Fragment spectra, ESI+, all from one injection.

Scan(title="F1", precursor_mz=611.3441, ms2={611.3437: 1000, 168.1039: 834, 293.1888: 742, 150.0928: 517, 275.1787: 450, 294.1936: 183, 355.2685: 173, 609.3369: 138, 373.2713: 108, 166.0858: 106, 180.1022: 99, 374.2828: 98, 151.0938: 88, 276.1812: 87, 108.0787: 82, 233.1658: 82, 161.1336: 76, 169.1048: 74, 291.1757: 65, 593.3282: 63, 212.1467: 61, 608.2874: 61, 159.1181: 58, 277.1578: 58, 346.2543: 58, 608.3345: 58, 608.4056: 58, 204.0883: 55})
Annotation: Ion C33H47N4O7+, likely [M+H]+ of C33H46N4O7; structure open. (p = 0.79). Eluted at 305 s.
Peak formulas, by exact mass: 150.0928: C9H12NO+; 159.1181: C12H15+; 161.1336: C12H17+; 168.1039: C9H14NO2+; 180.1022: C10H14NO2+; 204.0883: C8H14NO5+; 212.1467: C15H18N+; 233.1658: C14H21N2O+; 275.1787: C16H23N2O2+; 277.1578: C15H21N2O3+; 291.1757: C21H23O+; 293.1888: C16H25N2O3+; 355.2685: C24H35O2+; 373.2713: C19H37N2O5+; 374.2828: C22H36N3O2+; 611.3437: precursor

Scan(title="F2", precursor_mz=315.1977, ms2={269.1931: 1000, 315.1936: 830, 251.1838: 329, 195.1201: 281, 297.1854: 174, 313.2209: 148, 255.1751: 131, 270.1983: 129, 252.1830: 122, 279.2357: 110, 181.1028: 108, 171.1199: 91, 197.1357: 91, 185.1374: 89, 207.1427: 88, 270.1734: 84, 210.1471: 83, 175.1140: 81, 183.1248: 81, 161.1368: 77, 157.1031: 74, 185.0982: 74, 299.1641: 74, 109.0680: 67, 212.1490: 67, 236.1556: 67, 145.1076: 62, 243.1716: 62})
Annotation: Mass differences fit CH2O2 to 269.1931, C2H4O2 to 255.1751. Small ions: 157.1031 C12H13+. Eluted at 306 s.

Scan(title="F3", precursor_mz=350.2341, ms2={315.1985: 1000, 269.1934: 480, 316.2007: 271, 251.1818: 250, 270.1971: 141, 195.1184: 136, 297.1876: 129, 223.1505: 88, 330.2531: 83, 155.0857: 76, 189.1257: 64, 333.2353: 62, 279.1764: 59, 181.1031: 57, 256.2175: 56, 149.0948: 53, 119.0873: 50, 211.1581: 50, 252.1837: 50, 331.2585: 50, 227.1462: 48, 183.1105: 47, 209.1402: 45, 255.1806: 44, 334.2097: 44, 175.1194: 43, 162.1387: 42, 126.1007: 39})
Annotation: [M+NH4]+ of C20H28O4; a weak lead is CC(C)(O)c1ccc2c(c1)C(O)CC1C(C)(C(=O)O)CCCC21C or something close to it. (p = 0.60). Eluted at 306 s.
Candidates for C20H28O4 [M+NH4]+, with the chance of each: CC(C)(O)c1ccc2c(c1)C(O)CC1C(C)(C(=O)O)CCCC21C, p=0.26; CC(CO)c1ccc2c(c1)C(O)CC1C(C)(C(=O)O)CCCC21C, p=0.12; 1beta,7beta-Dihydroxydehydroabietic acid, CC(C)c1ccc2c(c1)C(O)CC1C(C)(C(=O)O)CCC(O)C21C, p=0.05; CC(C)(O)c1ccc2c(c1)CCC1C(C)(C(=O)O)CCC(O)C21C, p=0.03; CC(O)(CO)c1ccc2c(c1)CCC1C(C)(C(=O)O)CCCC21C, p=0.03; other, p=0.51
Peak formulas, by exact mass: 119.0873: C9H11+; 155.0857: C12H11+ loss of C8H21NO4; 181.1031: C14H13+ loss of C6H19NO4; 223.1505: C17H19+ loss of C3H13NO4; 251.1818: C19H23+ loss of CH9NO4; 269.1934: C19H25O+ loss of CH7NO3; 279.1764: C20H23O+ loss of H9NO3; 297.1876: C20H25O2+ loss of 2 H2O + NH3; 315.1985: C20H27O3+ loss of H2O + NH3

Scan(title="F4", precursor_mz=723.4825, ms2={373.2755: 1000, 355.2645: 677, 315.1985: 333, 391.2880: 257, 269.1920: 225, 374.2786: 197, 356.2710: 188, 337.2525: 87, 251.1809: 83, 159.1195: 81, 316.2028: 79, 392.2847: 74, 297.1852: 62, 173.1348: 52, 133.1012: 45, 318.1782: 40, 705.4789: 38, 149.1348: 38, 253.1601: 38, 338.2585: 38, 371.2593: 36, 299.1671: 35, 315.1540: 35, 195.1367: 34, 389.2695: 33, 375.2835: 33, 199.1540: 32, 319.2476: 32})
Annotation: Ion formula probably C42H68NaO8+. This scan alone may not settle the call. (p = 0.72). Eluted at 307 s.
Peak formulas, by exact mass: 133.1012: C10H13+; 173.1348: C13H17+; 269.1920: C19H25O+; 315.1985: C20H27O3+; 391.2880: C24H39O4+

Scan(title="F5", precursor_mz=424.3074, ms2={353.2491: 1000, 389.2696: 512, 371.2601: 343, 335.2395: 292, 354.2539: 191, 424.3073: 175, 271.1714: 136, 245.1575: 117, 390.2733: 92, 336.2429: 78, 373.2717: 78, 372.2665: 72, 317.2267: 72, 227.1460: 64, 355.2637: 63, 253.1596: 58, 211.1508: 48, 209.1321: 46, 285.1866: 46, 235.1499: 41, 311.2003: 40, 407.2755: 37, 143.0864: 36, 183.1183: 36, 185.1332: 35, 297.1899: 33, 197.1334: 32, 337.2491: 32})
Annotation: [M+NH4]+ of C24H38O5; probably 7-Ketodeoxycholic acid, CC(CCC(=O)O)C1CCC2C3C(=O)CC4CC(O)CCC4(C)C3CC(O)C12C or a near isomer. Class: Steroids and steroid derivatives. (p = 0.83). Eluted at 309 s.
Candidates for C24H38O5 [M+NH4]+, with the chance of each: 7-Ketodeoxycholic acid, CC(CCC(=O)O)C1CCC2C3C(=O)CC4CC(O)CCC4(C)C3CC(O)C12C, p=0.46; other, p=0.54
Peak formulas, by exact mass: 209.1321: C16H17+; 211.1508: C16H19+; 227.1460: C16H19O+ loss of C8H23NO4; 311.2003: C21H27O2+ loss of C3H15NO3; 335.2395: C24H31O+ loss of H11NO4; 353.2491: C24H33O2+ loss of H9NO3; 371.2601: C24H35O3+ loss of 2 H2O + NH3; 389.2696: C24H37O4+ loss of H2O + NH3; 424.3073: precursor

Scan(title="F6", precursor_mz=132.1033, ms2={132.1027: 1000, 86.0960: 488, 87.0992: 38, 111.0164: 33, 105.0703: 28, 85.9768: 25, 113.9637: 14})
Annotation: [M+H]+ of C6H13NO2; a weak lead is Leucine, CC(C)CC(N)C(=O)O or something close to it. Class: Carboxylic acids and derivatives. (p = 0.63). Eluted at 322 s.
Candidates for C6H13NO2 [M+H]+, with the chance of each: Leucine, CC(C)CC(N)C(=O)O, p=0.63; Isoleucine, CCC(C)C(N)C(=O)O, p=0.06; other, p=0.31
Peak formulas, by exact mass: 86.0960: C5H12N+ loss of CH2O2; 132.1027: precursor

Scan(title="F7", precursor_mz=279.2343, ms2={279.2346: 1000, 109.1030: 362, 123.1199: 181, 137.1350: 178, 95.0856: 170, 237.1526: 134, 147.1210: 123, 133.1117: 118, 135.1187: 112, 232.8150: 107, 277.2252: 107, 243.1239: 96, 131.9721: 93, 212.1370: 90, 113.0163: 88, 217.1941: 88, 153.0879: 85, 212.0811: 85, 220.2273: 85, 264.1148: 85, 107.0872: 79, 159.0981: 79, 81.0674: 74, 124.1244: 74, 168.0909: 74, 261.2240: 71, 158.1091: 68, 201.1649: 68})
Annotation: Ion formula probably C18H31O2+. Eluted at 322 s.

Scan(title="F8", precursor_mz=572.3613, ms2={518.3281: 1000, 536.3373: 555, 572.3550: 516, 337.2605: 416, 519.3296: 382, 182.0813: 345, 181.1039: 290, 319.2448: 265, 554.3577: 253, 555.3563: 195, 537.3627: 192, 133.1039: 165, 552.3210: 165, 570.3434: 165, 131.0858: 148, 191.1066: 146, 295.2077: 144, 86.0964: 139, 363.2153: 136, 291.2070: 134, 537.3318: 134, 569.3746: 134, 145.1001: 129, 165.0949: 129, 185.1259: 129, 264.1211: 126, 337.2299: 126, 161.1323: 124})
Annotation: Mass differences fit 2 H2O to 536.3373, 3 H2O to 518.3281. Small ions: 86.0964 C5H12N+. Eluted at 324 s.

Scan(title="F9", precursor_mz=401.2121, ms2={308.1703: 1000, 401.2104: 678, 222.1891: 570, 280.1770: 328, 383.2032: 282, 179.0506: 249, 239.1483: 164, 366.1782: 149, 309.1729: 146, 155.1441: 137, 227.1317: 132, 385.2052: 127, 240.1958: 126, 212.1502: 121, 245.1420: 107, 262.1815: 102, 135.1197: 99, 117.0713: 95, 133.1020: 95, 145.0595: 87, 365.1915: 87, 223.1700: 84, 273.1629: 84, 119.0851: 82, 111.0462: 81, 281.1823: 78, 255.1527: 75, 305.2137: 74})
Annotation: Ion C19H33N2O5S+, likely [M+H]+ of C19H32N2O5S; structure open. (p = 0.77). Eluted at 325 s.
Peak formulas, by exact mass: 111.0462: C6H7O2+; 117.0713: C9H9+; 119.0851: C9H11+; 133.1020: C10H13+; 155.1441: C10H19O+; 223.1700: C14H23O2+ loss of C5H10N2O3S; 239.1483: C14H23OS+ loss of C5H10N2O4; 240.1958: C14H26NO2+ loss of C5H7NO3S; 245.1420: C12H21O5+ loss of C7H12N2S; 255.1527: C13H23N2OS+ loss of C6H10O4; 262.1815: C16H24NO2+ loss of C3H9NO3S; 280.1770: C16H26NOS+ loss of C3H7NO4; 305.2137: C19H29O3+ loss of H4N2O2S; 308.1703: C17H26NO2S+ loss of C2H7NO3; 365.1915: C19H29N2O3S+ loss of 2 H2O; 366.1782: C19H28NO4S+ loss of H2O + NH3; 383.2032: C19H31N2O4S+ loss of H2O; 401.2104: precursor

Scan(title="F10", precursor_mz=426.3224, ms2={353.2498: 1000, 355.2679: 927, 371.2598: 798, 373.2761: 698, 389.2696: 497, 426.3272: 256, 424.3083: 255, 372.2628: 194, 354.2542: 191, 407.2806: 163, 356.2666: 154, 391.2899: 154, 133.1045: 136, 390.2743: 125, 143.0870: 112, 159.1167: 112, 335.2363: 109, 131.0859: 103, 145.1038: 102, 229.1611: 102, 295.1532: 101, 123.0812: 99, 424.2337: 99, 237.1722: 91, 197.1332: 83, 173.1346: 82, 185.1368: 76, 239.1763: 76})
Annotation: The ion is C24H44NO5+. Eluted at 325 s.

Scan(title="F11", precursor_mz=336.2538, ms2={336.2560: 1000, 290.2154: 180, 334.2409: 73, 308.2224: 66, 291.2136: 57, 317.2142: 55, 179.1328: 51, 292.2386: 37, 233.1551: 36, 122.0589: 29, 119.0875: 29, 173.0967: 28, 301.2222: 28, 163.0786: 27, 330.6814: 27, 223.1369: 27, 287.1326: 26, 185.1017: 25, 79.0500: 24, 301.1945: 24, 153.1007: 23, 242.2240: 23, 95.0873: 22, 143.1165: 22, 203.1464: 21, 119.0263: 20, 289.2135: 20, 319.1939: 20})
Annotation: The ion is C20H34NO3+. This scan alone may not settle the call. Eluted at 325 s.

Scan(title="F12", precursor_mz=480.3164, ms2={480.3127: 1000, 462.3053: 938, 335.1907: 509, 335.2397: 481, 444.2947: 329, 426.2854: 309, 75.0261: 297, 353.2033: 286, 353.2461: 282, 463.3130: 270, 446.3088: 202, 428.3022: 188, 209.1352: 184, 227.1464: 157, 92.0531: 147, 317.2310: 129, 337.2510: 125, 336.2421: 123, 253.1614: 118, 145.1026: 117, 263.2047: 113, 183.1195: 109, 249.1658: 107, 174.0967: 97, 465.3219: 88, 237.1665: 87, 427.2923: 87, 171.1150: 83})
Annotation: [M+H]+ of C27H45NO4S; a weak lead is CSCCNC(=O)CCC(C)C1CCC2C3C(=O)CC4CC(O)CCC4(C)C3CC(O)C12C or something close to it. Class: Steroids and steroid derivatives. (p = 0.51). Eluted at 327 s.
Candidates for C27H45NO4S [M+H]+, with the chance of each: CSCCNC(=O)CCC(C)C1CCC2C3C(=O)CC4CC(O)CCC4(C)C3CC(O)C12C, p=0.42; other, p=0.58
Peak formulas, by exact mass: 75.0261: C3H7S+; 92.0531: C3H10NS+; 145.1026: C11H13+; 174.0967: C8H16NOS+; 183.1195: C14H15+; 209.1352: C16H17+; 237.1665: C18H21+; 249.1658: C19H21+; 253.1614: C18H21O+; 263.2047: C14H31O2S+; 426.2854: C27H40NOS+ loss of 3 H2O; 427.2923: C24H43O4S+ loss of C3H3N; 444.2947: C27H42NO2S+ loss of 2 H2O; 462.3053: C27H44NO3S+ loss of H2O; 480.3127: precursor

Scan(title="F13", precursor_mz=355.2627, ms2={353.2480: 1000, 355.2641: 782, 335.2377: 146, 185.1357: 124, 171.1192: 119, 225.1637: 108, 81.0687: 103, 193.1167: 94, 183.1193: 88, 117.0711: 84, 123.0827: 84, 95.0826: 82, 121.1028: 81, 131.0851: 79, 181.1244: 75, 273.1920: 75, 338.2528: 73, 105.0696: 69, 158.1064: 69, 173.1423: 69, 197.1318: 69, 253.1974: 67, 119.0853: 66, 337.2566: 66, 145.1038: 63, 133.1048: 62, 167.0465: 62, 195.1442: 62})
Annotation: The ion is C24H35O2+. This scan alone may not settle the call. Eluted at 327 s.

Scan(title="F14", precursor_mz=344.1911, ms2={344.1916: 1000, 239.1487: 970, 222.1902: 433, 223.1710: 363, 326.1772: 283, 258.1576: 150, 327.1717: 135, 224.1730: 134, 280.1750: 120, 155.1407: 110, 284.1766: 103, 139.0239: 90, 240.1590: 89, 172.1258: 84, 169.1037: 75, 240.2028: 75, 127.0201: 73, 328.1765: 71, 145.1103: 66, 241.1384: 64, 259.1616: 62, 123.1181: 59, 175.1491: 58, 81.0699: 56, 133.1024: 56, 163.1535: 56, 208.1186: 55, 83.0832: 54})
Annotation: Ion formula probably C17H30NO4S+. This scan alone may not settle the call. (p = 0.80). Eluted at 329 s.
Peak formulas, by exact mass: 81.0699: C6H9+; 123.1181: C9H15+; 133.1024: C10H13+; 169.1037: C13H13+ loss of C4H17NO4S; 175.1491: C13H19+ loss of C4H11NO4S; 208.1186: C12H18NS+ loss of C5H12O4; 223.1710: C14H23O2+ loss of C3H7NO2S; 239.1487: C14H23OS+ loss of C3H7NO3; 240.1590: C13H22NO3+ loss of C4H8OS; 280.1750: C16H26NOS+ loss of CH2O2 + H2O; 344.1916: precursor

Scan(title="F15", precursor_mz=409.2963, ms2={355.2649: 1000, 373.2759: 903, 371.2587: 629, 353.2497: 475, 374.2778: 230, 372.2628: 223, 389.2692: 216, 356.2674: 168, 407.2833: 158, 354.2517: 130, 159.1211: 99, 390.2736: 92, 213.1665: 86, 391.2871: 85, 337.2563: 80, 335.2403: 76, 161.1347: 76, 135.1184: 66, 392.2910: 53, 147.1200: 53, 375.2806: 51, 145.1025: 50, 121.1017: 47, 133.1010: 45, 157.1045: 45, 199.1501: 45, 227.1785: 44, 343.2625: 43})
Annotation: [M+H]+ of C24H40O5; probably Muricholic acid, CC(CCC(=O)O)C1CCC2C3C(O)C(O)C4CC(O)CCC4(C)C3CCC12C or a near isomer. Eluted at 330 s.

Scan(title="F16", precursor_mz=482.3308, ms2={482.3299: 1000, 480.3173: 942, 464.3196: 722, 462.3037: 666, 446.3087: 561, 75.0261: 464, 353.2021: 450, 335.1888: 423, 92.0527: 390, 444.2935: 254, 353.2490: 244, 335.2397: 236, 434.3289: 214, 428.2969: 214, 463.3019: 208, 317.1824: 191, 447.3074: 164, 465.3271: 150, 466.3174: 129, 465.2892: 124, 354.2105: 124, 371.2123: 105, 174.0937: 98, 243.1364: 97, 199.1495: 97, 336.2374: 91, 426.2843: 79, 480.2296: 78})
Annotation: Ion C27H48NO4S+, likely [M+H]+ of C27H47NO4S; structure open. Class: Steroids and steroid derivatives. (p = 0.94). Eluted at 331 s.
Candidates for C27H47NO4S [M+H]+, with the chance of each: CSCCNC(=O)CCC(C)C1CCC2C3C(O)C(O)C4CC(O)CCC4(C)C3CCC12C, p=0.26; CSCCNC(=O)CCC(C)C1CCC2C3C(O)CC4CC(O)CCC4(C)C3CC(O)C12C, p=0.11; CSCCNC1CCC2(C)C(C1)CC(O)C1C2CC(O)C2(C)C(C(C)CCC(=O)O)CCC12, p=0.07; other, p=0.56
Peak formulas, by exact mass: 75.0261: C3H7S+; 92.0527: C3H10NS+; 174.0937: C11H12NO+; 199.1495: C15H19+; 317.1824: C16H29O4S+ loss of C11H19N; 336.2374: C20H34NOS+ loss of C7H14O3; 353.2490: C24H33O2+ loss of C3H15NO2S; 354.2105: C19H32NO3S+ loss of C8H16O; 434.3289: C26H44NO4+ loss of CH4S; 446.3087: C27H44NO2S+ loss of 2 H2O; 464.3196: C27H46NO3S+ loss of H2O; 482.3299: precursor

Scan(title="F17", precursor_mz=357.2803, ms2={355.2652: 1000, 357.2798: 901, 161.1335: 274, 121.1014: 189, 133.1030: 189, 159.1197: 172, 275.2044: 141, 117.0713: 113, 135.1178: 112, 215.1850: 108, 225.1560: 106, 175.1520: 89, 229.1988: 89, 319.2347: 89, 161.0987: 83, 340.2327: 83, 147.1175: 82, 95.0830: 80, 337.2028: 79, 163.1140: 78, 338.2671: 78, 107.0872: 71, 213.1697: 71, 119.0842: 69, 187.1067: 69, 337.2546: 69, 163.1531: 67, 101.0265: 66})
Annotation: The ion is C24H37O2+. Eluted at 331 s.

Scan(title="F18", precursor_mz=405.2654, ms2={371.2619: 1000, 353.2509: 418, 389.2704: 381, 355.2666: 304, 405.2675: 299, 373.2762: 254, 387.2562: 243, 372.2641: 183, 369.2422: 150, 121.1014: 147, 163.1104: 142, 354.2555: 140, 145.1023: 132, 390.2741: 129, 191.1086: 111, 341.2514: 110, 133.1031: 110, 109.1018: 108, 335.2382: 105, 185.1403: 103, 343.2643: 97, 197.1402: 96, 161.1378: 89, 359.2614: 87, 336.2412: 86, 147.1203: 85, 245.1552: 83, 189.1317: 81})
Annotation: The ion is C24H37O5+. Eluted at 331 s.

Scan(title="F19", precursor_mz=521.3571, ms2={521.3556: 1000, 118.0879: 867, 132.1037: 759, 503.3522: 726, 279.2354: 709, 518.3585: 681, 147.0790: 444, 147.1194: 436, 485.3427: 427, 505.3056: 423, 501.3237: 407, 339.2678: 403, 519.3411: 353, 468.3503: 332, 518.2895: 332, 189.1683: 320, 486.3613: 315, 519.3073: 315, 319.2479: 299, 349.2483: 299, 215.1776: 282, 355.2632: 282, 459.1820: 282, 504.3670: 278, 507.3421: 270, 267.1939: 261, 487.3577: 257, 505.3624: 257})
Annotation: Small ions: 132.1037 C6H14NO2+, 118.0879 C5H12NO2+. Eluted at 334 s.

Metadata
Organism: Mus musculus
MS platform: maXis
Method: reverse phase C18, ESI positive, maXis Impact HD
Strain: C57Bl/6
Antibiotics: none
Health: NASH, HCC, CD8KO
Time: 11 months
Treatment: high-fat diet
Material: feces
Extract: ethanol-water (9:1)
Genotype: Cd8a knockout
Dataset: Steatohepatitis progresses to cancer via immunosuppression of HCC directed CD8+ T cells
